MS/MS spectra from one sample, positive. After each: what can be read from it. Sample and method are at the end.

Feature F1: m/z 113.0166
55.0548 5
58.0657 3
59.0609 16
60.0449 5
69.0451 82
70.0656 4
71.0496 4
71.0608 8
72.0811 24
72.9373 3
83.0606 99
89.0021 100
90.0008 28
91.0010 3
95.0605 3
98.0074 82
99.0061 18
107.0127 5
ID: No confident formula. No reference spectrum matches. tR 7.7 min.

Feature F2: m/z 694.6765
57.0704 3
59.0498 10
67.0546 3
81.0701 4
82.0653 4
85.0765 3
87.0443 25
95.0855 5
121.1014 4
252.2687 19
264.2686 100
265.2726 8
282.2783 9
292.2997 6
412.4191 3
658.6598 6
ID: Fragments with one fitting formula: 87.0443 C4H7O2+, 59.0498 C3H7O+. No confident formula. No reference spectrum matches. tR 6.9 min.

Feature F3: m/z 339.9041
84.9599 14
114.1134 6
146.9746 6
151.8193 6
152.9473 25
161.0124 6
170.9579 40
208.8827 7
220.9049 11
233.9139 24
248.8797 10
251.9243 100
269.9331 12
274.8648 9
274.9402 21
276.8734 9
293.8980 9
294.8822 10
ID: Reads as inorganic or metal-containing ion. tR 7.8 min.

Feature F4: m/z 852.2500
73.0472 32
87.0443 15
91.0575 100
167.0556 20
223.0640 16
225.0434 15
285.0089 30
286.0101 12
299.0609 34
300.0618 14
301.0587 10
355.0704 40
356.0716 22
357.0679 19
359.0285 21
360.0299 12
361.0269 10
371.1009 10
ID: Reads as siloxane background ion. tR 6.7 min.

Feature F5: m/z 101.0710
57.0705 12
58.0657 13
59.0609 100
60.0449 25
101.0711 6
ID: C4H9N2O+; most likely C4H8N2O as [M+H]+. No structure assigned. Class: Carboxylic acids and derivatives. tR 7.6 min.
Candidates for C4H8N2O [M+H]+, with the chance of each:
- N-(1-aminoethylidene)acetamide, CC(=O)N=C(C)N, p=0.20
- N-(methyliminomethyl)acetamide, CN=CNC(C)=O, p=0.05
- other, p=0.75
Fragment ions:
- 58.0657 C3H8N+
- 59.0609 C2H7N2+
- 60.0449 C2H6NO+
- 101.0711 C4H9N2O+ precursor

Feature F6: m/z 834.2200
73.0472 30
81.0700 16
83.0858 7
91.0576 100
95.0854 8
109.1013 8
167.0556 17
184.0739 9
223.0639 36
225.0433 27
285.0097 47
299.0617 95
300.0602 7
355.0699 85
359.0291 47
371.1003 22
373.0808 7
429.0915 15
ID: Reads as siloxane background ion. tR 5.9 min.

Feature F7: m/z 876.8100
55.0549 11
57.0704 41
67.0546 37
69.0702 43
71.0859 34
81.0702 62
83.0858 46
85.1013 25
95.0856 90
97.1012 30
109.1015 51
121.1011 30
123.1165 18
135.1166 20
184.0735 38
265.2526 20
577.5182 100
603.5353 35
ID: Fragments with one fitting formula: 135.1166 C10H15+, 123.1165 C9H15+, 121.1011 C9H13+, 109.1015 C8H13+, 97.1012 C7H13+, 95.0856 C7H11+, 85.1013 C6H13+, 83.0858 C6H11+, 81.0702 C6H9+, 71.0859 C5H11+, 69.0702 C5H9+, 67.0546 C5H7+, 57.0704 C4H9+, 55.0549 C4H7+. No confident formula. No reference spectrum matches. tR 7.7 min.

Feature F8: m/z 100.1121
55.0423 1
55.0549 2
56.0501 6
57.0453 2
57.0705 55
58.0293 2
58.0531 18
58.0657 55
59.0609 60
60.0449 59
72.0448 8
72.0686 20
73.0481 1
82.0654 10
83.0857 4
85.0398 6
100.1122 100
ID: C6H14N+; most likely C6H13N as [M+H]+. No structure assigned. tR 6.7 min.

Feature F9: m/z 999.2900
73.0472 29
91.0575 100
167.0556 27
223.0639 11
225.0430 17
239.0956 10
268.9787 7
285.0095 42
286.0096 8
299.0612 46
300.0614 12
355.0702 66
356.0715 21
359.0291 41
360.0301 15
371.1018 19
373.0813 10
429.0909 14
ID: Reads as siloxane background ion. tR 6.8 min.

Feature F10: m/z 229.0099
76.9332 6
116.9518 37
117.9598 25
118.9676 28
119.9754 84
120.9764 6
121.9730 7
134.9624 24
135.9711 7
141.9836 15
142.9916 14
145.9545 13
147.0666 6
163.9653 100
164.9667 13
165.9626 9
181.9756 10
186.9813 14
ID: Reads as inorganic or metal-containing ion. tR 6.9 min.

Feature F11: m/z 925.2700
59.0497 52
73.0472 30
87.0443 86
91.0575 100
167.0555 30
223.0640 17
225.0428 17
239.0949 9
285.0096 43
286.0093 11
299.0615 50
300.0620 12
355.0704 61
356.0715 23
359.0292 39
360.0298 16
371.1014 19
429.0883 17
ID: Reads as siloxane background ion. tR 7.4 min.

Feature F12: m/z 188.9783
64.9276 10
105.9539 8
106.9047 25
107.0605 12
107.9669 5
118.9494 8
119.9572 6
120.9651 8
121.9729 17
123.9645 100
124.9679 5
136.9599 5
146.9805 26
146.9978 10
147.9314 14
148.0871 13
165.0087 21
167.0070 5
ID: Reads as inorganic or metal-containing ion. tR 7.6 min.

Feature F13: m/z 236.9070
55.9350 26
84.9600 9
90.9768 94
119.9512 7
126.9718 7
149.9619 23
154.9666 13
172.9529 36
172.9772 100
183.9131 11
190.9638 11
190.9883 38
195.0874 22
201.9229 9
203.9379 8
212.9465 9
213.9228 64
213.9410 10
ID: Reads as inorganic or metal-containing ion. tR 8.0 min.

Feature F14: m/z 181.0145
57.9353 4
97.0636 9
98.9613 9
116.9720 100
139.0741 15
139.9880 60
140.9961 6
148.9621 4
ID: Reads as inorganic or metal-containing ion. tR 6.8 min.

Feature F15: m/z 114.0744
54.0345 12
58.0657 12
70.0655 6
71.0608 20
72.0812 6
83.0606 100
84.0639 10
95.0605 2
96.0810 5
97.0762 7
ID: Ion formula C5H9N2O+; adduct and structure open. The selected precursor is its M+1 isotope peak. tR 7.0 min.

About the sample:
Instrument: Q Exactive
Run type: blank
Method: C18 positive ESI, Q Exactive
Dataset: Amerindians UrbanizationGradient
Keywords: feces, urine, skin, urban
Repository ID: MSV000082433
